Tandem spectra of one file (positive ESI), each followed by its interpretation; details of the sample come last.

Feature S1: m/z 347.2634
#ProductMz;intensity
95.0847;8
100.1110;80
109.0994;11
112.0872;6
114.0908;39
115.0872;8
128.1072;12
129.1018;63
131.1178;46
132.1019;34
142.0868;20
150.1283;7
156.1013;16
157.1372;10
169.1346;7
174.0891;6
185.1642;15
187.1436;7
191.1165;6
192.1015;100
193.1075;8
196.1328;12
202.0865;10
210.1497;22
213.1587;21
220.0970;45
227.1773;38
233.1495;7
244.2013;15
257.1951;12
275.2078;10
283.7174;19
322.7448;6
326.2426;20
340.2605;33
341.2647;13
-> By mass alone: 150.1283 C10H16N+, 115.0872 C5H11N2O+, 100.1110 C6H14N+. Candidate ion formulas, none certain: C21H35N2O2+ (score 0.14, explains 70%). RT 6.2 min.

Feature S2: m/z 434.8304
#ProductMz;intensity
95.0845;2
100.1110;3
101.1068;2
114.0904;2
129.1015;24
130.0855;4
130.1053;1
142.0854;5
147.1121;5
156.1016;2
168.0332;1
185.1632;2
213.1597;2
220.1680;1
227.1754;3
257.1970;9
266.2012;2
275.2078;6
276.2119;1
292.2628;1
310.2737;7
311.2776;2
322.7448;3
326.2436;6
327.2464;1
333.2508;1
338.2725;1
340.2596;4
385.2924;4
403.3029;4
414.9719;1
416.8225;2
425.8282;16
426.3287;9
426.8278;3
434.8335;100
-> By mass alone: 101.1068 C5H13N2+, 100.1110 C6H14N+. RT 6.2 min.

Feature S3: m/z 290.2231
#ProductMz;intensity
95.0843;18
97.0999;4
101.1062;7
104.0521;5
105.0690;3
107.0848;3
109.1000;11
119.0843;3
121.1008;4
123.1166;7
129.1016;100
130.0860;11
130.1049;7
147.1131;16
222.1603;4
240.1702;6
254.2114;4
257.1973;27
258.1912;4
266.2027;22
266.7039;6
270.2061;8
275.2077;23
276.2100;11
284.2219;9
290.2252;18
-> By mass alone: 123.1166 C9H15+, 101.1062 C5H13N2+. RT 6.2 min.

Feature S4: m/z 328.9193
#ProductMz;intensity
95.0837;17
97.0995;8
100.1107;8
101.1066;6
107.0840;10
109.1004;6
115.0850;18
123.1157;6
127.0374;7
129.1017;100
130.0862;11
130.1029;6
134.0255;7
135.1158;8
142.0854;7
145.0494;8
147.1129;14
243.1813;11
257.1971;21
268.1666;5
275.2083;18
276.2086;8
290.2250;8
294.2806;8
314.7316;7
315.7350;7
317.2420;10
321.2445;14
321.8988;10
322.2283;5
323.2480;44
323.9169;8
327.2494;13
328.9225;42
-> By mass alone: 115.0850 C5H11N2O+, 101.1066 C5H13N2+, 100.1107 C6H14N+, 97.0995 C7H13+. RT 6.2 min.

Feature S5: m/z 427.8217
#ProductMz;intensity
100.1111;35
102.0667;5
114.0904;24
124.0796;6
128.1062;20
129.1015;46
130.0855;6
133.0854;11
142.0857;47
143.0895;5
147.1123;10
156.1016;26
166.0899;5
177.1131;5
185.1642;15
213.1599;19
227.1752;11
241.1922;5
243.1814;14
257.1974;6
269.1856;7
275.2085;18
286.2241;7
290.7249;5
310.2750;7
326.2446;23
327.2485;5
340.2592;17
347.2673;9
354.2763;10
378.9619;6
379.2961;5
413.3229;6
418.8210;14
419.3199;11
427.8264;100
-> By mass alone: 100.1111 C6H14N+. RT 6.3 min.

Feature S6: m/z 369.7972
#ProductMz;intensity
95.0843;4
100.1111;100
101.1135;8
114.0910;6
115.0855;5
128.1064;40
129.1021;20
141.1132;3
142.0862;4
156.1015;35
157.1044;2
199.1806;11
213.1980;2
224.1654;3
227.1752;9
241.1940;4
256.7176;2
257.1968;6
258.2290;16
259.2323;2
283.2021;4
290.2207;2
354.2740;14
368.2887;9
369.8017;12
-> By mass alone: 115.0855 C5H11N2O+, 100.1111 C6H14N+. RT 6.3 min.

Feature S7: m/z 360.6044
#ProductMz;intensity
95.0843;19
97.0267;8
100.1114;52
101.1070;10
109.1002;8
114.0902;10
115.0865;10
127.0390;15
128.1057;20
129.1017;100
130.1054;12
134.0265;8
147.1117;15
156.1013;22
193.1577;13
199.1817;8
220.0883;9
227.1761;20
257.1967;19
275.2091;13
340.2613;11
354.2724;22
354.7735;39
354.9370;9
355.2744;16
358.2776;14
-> By mass alone: 115.0865 C5H11N2O+, 101.1070 C5H13N2+, 100.1114 C6H14N+. RT 6.3 min.

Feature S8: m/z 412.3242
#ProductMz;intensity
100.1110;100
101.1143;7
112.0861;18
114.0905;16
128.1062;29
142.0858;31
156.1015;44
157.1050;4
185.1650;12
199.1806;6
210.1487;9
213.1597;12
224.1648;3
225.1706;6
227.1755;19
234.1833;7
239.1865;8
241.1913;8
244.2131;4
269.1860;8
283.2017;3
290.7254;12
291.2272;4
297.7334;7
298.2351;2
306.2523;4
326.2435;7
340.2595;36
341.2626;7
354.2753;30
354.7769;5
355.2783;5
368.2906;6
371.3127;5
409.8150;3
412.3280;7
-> By mass alone: 100.1110 C6H14N+. RT 6.3 min.

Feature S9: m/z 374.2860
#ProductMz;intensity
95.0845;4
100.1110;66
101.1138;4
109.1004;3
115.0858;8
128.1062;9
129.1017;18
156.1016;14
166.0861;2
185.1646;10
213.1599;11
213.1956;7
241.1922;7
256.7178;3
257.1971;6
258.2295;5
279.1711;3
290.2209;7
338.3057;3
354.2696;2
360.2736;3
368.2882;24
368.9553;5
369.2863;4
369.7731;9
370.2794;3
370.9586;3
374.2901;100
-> By mass alone: 115.0858 C5H11N2O+, 100.1110 C6H14N+. RT 6.3 min.

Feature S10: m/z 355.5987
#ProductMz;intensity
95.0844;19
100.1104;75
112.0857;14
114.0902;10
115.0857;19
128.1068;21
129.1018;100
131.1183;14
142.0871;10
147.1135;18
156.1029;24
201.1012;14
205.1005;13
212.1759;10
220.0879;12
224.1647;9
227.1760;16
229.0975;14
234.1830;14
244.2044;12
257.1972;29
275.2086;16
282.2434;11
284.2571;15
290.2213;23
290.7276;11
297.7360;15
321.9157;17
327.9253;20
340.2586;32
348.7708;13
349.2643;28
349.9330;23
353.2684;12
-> By mass alone: 142.0871 C7H12NO2+, 115.0857 C5H11N2O+, 100.1104 C6H14N+. RT 6.4 min.

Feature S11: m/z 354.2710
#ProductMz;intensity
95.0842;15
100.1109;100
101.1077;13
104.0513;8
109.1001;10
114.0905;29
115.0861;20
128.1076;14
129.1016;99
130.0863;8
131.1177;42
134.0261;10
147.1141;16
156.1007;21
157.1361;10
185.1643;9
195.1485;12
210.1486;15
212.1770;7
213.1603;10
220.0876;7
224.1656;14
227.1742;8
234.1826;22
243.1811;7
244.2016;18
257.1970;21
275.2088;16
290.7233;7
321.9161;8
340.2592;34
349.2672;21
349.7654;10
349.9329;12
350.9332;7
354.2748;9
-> By mass alone: 115.0861 C5H11N2O+, 101.1077 C5H13N2+, 100.1109 C6H14N+. Candidate ion formulas, none certain: C19H36N3O3+ (score 0.20, explains 92%). RT 6.4 min.

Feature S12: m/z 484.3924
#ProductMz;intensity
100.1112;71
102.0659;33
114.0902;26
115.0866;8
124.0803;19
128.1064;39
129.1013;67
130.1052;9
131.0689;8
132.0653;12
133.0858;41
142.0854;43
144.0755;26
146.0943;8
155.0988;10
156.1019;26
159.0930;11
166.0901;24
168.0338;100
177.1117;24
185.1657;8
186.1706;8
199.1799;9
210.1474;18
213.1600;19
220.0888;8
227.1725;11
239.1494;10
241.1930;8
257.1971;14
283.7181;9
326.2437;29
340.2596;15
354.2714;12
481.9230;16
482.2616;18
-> By mass alone: 115.0866 C5H11N2O+, 100.1112 C6H14N+. RT 6.4 min.

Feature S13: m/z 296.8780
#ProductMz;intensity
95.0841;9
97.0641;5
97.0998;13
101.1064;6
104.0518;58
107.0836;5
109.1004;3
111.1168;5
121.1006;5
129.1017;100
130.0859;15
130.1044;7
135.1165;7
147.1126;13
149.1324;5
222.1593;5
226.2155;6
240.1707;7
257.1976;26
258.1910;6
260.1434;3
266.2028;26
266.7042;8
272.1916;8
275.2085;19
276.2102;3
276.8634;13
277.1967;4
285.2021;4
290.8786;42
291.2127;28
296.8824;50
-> Not annotated. RT 6.4 min.

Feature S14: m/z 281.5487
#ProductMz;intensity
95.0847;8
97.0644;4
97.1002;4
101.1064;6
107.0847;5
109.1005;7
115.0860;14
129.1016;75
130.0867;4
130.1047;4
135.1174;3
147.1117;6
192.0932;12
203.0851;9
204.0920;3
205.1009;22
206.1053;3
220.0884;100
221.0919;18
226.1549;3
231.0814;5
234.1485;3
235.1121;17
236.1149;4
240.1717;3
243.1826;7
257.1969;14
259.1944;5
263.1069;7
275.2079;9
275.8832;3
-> No annotation. RT 6.5 min.

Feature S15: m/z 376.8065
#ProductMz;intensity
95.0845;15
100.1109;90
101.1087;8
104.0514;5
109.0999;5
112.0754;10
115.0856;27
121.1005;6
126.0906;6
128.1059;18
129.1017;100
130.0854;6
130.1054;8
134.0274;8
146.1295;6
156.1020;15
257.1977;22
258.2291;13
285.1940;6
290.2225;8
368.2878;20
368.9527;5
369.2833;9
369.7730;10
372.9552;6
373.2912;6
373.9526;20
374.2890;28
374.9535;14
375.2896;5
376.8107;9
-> By mass alone: 146.1295 C6H16N3O+, 115.0856 C5H11N2O+, 100.1109 C6H14N+. RT 6.5 min.

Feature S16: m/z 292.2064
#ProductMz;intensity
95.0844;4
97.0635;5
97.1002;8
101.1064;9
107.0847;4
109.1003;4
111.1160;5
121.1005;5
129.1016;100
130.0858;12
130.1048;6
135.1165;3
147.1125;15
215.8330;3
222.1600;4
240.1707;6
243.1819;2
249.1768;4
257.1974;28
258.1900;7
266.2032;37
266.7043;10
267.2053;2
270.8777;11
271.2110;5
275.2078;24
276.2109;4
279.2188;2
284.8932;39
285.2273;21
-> By mass alone: 101.1064 C5H13N2+, 97.1002 C7H13+. RT 6.5 min.

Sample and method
Source: Photorhabdus or Xenorhabdus
Acquired on: impact
Preparation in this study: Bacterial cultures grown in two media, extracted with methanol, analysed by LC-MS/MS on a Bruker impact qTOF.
Method: Bruker impact qTOF LC-MS/MS
Extract: methanol
Material: bacterial culture extract
Dataset: PhotoXeno Thai screen
